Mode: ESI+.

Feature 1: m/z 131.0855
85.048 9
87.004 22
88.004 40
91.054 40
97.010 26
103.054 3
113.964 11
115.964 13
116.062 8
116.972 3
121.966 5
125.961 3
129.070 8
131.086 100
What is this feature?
Tentative composition C10H11+. It comes off at 11.2 min.

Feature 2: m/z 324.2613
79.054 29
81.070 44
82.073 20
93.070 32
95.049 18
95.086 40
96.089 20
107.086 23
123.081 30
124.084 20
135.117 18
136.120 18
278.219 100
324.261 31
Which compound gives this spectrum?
Neutral losses: C2H6O to 278.219. Small ions: 123.081 C8H11O+, 107.086 C8H11+, 95.086 C7H11+, 95.049 C6H7O+, 93.070 C7H9+, 81.070 C6H9+, 79.054 C6H7+. It comes off at 11.5 min.

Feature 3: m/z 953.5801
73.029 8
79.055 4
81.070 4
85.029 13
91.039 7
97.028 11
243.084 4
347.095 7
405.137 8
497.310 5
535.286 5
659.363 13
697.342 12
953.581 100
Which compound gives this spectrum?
Small ions: 97.028 C5H5O2+, 91.039 C3H7O3+, 85.029 C4H5O2+, 81.070 C6H9+, 79.055 C6H7+, 73.029 C3H5O2+. It comes off at 11.6 min.

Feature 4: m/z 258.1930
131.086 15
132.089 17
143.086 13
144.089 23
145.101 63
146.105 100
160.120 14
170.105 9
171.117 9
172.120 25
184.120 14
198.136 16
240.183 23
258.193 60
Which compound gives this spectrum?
Neutral losses: H2O to 240.183. It comes off at 12.1 min.

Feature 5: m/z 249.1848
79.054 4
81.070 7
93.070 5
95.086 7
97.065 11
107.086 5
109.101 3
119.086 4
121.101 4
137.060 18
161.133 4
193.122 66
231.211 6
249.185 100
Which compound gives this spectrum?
C16H25O2+; most likely C16H24O2 as [M+H]+. No structure assigned. (p = 0.90). It comes off at 12.3 min.
Annotated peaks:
  249.185: C16H25O2+ (precursor)
  193.122: C12H17O2+ (C4H8 lost)
  161.133: C12H17+ (C4H8O2 lost)
  137.060: C8H9O2+
  121.101: C9H13+
  119.086: C9H11+
  109.101: C8H13+
  107.086: C8H11+
  97.065: C6H9O+
  95.086: C7H11+
  93.070: C7H9+
  81.070: C6H9+
  79.054: C6H7+

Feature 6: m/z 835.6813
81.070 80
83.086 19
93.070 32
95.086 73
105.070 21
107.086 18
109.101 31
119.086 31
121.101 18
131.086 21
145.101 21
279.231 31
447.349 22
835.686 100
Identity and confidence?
Small ions: 145.101 C11H13+, 131.086 C10H11+, 121.101 C9H13+, 119.086 C9H11+, 109.101 C8H13+, 107.086 C8H11+, 105.070 C8H9+, 95.086 C7H11+, 93.070 C7H9+, 83.086 C6H11+, 81.070 C6H9+. It comes off at 12.3 min.

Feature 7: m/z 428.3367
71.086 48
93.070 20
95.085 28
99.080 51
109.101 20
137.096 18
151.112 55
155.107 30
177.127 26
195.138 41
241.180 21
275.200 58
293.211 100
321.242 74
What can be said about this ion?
Tentative composition C24H46NO5+. This spectrum alone may not be enough to confirm it. (p = 0.52). It comes off at 12.8 min.
Annotated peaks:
  241.180: C14H25O3+
  195.138: C12H19O2+
  177.127: C12H17O+
  155.107: C9H15O2+
  151.112: C10H15O+
  137.096: C9H13O+
  109.101: C8H13+
  99.080: C6H11O+
  95.085: C7H11+
  93.070: C7H9+
  71.086: C5H11+

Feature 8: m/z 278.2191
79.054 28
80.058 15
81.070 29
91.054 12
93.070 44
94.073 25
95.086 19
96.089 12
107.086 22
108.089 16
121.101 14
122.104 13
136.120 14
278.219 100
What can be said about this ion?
Composition C18H29O2+; not identified further. The selected precursor is its M+1 isotope peak. (p = 0.98). It comes off at 12.9 min.

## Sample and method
Source: Solanum lycopersicum
Acquired on: Q Exactive
Preparation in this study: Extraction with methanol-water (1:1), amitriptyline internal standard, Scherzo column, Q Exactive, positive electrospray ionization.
Time: 24h
Method: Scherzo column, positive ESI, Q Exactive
Material: Seedling
Extract: methanol-water (1:1)
Study: Tomato Endophyte Positive Mode
